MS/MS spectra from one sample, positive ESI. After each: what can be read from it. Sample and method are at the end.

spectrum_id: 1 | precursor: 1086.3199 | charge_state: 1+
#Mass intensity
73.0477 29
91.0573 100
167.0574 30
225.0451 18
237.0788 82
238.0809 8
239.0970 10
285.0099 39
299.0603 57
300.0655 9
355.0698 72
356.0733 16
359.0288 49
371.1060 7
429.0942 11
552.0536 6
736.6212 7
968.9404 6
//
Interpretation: Likely siloxane background ion. Observed at 6.4 min.

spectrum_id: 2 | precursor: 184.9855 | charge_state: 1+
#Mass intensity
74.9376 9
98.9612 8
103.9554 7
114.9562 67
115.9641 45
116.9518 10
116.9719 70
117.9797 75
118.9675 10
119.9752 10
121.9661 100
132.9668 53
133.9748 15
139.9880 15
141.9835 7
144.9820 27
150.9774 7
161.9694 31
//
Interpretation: Likely inorganic or metal-containing ion. Observed at 6.4 min.

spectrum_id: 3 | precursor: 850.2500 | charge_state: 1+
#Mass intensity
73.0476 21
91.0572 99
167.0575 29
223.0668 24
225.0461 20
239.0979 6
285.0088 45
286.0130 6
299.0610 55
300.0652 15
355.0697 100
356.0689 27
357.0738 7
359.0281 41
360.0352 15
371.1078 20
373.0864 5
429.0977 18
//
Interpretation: Likely siloxane background ion. Observed at 6.4 min.

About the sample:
Organism or sample type: Homo sapiens
Mass spectrometer: Q Exactive
Preparation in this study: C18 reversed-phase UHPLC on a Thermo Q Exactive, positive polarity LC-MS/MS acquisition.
Material: feces
Method: C18 RP-UHPLC, positive mode, Q Exactive
Project: ONR HumanStudy
